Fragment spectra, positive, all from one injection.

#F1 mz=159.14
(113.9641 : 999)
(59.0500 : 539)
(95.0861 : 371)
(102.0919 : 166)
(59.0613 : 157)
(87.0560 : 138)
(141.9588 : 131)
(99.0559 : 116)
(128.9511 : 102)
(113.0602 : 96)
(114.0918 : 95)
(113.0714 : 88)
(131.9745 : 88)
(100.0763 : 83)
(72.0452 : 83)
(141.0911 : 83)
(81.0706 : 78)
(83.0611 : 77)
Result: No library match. No formula scored well. Retention 982 s.

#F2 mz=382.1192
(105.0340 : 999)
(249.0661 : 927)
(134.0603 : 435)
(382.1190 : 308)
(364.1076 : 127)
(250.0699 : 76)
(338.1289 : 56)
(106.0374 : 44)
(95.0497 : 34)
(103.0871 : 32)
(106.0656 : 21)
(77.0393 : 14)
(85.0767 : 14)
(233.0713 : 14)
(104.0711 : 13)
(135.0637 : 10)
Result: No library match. No formula scored well. Retention 991 s.

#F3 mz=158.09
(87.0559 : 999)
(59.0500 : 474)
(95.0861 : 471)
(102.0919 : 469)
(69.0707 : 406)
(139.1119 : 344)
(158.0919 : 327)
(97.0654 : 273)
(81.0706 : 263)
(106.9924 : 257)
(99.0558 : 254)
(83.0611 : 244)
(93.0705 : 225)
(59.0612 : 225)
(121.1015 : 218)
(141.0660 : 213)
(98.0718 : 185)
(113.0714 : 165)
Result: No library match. No formula scored well. Retention 991 s.

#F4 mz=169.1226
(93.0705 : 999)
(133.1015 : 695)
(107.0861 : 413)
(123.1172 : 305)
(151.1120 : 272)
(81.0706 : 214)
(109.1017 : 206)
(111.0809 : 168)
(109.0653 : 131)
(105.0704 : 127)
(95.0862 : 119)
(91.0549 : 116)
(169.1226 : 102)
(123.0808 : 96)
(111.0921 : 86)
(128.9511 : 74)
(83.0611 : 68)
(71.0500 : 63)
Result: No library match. No formula scored well. By mass alone: 151.1120 C10H15O+, 123.1172 C9H15+, 123.0808 C8H11O+, 111.0921 C6H11N2+, 111.0809 C7H11O+, 109.1017 C8H13+, 109.0653 C7H9O+, 107.0861 C8H11+, 95.0862 C7H11+, 93.0705 C7H9+. Retention 991 s.

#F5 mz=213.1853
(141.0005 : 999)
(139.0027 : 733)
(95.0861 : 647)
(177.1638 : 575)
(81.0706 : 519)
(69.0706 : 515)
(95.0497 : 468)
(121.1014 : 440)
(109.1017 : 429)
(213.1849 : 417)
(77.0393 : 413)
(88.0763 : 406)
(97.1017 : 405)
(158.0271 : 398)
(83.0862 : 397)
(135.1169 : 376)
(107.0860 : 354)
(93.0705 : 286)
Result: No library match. No formula scored well. By mass alone: 109.1017 C8H13+, 97.1017 C7H13+, 95.0861 C7H11+. Retention 993 s.

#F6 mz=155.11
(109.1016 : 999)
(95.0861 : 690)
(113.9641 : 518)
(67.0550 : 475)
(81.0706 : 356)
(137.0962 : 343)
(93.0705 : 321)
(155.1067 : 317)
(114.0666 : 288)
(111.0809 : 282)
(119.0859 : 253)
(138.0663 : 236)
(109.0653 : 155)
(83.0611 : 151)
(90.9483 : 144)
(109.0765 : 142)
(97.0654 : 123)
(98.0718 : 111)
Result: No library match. No formula scored well. Retention 994 s.

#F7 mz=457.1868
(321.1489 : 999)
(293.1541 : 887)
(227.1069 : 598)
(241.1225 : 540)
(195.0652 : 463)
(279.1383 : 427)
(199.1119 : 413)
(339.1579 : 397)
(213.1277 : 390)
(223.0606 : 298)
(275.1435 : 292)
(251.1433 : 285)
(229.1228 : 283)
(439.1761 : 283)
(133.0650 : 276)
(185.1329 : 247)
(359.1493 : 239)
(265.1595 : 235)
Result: Probably not a sample metabolite as such: calcium adduct ion, CaC16H35NO11+. Retention 994 s.

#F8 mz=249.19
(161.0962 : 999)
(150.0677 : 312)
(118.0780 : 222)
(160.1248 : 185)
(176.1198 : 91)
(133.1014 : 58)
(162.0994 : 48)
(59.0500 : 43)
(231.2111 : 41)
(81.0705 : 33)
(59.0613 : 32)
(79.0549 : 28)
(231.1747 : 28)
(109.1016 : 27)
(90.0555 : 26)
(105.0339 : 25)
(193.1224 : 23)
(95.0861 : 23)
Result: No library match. No formula scored well. Retention 995 s.

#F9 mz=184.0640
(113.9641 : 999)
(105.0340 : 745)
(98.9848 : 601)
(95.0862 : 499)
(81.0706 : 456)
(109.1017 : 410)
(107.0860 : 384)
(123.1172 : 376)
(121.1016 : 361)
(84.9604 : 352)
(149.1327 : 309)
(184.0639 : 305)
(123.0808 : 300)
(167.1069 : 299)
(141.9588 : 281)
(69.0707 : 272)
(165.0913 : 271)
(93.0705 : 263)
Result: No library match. No formula scored well. By mass alone: 123.0808 C8H11O+, 121.1016 C9H13+, 109.1017 C8H13+, 107.0860 C8H11+, 95.0862 C7H11+, 93.0705 C7H9+. Retention 999 s.

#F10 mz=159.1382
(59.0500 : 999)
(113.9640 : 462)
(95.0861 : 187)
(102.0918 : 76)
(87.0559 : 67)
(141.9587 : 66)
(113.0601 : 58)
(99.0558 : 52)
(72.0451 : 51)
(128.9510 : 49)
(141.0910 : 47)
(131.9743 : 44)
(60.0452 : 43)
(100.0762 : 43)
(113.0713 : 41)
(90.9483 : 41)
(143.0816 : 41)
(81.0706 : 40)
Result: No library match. No formula scored well. By mass alone: 102.0918 C5H12NO+, 87.0559 C3H7N2O+. Retention 1002 s.

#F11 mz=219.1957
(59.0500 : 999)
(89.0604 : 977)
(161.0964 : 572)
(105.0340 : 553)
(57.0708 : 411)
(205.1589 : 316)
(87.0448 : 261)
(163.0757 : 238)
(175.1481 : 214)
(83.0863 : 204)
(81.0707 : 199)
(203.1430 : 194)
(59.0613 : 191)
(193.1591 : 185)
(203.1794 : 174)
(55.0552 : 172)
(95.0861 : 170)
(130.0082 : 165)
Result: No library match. No formula scored well. By mass alone: 89.0604 C4H9O2+. Retention 1004 s.

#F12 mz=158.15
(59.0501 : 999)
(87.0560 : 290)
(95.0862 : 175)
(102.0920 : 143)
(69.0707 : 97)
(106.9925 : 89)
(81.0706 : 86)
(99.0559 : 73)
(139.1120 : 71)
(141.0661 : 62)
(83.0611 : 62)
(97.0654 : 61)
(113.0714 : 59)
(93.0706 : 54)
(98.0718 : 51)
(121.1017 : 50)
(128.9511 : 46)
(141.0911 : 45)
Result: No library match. No formula scored well. Retention 1007 s.

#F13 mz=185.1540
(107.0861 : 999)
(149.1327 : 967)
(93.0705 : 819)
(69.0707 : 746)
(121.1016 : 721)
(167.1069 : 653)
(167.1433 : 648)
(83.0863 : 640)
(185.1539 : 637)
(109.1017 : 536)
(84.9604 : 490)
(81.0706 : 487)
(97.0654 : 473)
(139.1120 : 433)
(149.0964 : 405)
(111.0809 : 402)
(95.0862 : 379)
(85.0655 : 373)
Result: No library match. No formula scored well. By mass alone: 167.1433 C11H19O+, 139.1120 C9H15O+, 111.0809 C7H11O+, 109.1017 C8H13+, 97.0654 C6H9O+, 95.0862 C7H11+. Retention 1008 s.

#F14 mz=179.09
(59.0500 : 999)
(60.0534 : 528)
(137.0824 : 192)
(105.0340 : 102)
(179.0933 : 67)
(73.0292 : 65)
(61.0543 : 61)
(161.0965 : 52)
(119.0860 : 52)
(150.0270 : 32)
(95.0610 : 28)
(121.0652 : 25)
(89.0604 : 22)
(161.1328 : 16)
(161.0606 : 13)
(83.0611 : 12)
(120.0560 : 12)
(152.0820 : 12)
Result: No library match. No formula scored well. By mass alone: 137.0824 C6H9N4+, 119.0860 C9H11+. Retention 1012 s.

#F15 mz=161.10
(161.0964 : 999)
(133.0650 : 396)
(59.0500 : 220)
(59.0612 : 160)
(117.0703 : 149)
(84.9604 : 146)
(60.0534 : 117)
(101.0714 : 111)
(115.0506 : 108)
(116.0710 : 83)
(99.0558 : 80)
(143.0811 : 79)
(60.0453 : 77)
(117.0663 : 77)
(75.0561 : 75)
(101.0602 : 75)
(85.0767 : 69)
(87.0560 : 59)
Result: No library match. No formula scored well. By mass alone: 85.0767 C4H9N2+. Retention 1016 s.

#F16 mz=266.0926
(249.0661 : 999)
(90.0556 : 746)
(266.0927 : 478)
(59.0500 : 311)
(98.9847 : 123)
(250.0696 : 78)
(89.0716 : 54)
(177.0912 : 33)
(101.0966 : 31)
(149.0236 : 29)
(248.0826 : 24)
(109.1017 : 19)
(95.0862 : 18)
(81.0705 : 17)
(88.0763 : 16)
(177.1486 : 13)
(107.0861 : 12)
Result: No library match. No formula scored well. By mass alone: 90.0556 C3H8NO2+, 89.0716 C3H9N2O+. Retention 1020 s.

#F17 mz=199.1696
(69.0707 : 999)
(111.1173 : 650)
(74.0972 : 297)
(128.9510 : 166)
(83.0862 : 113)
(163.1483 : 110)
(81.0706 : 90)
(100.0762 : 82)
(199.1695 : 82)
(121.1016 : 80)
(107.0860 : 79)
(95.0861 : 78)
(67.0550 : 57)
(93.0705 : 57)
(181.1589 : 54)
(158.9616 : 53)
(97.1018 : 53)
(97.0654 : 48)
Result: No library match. No formula scored well. By mass alone: 111.1173 C8H15+, 97.1018 C7H13+, 95.0861 C7H11+. Retention 1021 s.

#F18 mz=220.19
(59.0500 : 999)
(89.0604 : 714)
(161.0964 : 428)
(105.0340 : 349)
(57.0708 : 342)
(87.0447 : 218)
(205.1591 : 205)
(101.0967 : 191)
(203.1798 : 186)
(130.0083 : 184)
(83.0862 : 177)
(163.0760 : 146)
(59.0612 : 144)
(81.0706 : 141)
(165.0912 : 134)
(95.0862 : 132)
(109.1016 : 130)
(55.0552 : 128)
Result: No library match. No formula scored well. By mass alone: 101.0967 C6H13O+, 89.0604 C4H9O2+. Retention 1024 s.

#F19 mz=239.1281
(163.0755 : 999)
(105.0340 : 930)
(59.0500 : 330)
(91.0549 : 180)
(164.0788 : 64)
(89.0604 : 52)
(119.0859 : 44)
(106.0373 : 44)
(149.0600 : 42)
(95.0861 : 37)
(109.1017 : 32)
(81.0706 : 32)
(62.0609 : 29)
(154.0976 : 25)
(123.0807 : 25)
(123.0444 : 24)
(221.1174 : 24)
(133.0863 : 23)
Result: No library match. No formula scored well. By mass alone: 91.0549 C7H7+, 89.0604 C4H9O2+. Retention 1026 s.

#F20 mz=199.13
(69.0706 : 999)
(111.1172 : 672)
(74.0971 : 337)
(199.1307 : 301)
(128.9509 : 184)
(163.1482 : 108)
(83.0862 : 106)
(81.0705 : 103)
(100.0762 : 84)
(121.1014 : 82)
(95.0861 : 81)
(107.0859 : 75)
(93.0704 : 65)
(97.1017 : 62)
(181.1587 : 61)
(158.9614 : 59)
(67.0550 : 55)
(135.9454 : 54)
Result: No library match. No formula scored well. Retention 1037 s.

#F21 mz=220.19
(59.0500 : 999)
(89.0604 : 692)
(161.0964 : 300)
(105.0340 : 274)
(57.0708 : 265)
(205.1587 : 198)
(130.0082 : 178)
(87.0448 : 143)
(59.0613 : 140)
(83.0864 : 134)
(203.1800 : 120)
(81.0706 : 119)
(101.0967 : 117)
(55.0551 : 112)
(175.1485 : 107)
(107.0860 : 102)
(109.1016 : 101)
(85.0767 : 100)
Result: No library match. No formula scored well. By mass alone: 101.0967 C6H13O+, 89.0604 C4H9O2+. Retention 1044 s.

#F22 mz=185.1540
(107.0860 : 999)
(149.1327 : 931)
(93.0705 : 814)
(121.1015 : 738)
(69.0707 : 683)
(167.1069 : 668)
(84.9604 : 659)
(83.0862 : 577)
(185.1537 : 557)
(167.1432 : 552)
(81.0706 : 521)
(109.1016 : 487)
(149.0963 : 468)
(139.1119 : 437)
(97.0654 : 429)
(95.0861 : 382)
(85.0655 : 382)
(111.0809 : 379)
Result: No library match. No formula scored well. By mass alone: 167.1432 C11H19O+, 139.1119 C9H15O+, 111.0809 C7H11O+, 109.1016 C8H13+, 97.0654 C6H9O+, 95.0861 C7H11+, 85.0655 C5H9O+. Retention 1049 s.

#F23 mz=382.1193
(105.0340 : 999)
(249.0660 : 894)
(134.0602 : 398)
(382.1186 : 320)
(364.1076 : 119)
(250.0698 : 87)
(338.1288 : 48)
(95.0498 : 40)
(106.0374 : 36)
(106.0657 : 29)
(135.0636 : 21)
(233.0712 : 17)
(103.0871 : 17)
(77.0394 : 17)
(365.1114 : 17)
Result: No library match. No formula scored well. Retention 1052 s.

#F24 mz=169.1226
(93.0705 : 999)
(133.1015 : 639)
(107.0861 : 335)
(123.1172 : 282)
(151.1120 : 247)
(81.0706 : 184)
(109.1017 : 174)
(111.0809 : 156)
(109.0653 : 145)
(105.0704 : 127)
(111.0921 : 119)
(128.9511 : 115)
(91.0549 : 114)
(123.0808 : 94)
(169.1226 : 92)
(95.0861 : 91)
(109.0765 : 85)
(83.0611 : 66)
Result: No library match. No formula scored well. By mass alone: 151.1120 C10H15O+, 123.1172 C9H15+, 123.0808 C8H11O+, 111.0921 C6H11N2+, 111.0809 C7H11O+, 109.1017 C8H13+, 109.0765 C6H9N2+, 109.0653 C7H9O+, 107.0861 C8H11+, 95.0861 C7H11+, 93.0705 C7H9+. Retention 1053 s.

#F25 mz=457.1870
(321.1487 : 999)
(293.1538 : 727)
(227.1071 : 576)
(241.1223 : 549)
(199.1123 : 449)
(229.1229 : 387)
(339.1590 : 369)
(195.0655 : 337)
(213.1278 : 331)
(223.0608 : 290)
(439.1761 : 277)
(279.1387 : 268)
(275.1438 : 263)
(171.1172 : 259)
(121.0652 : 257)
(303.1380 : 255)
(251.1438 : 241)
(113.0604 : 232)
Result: Probably not a sample metabolite as such: calcium adduct ion, CaC16H35NO11+. Retention 1054 s.

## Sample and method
Organism: Aspergillus terreus
MS platform: Q Exactive
Study: FAC-MS A terreus
Tags: FAC-MS
Repository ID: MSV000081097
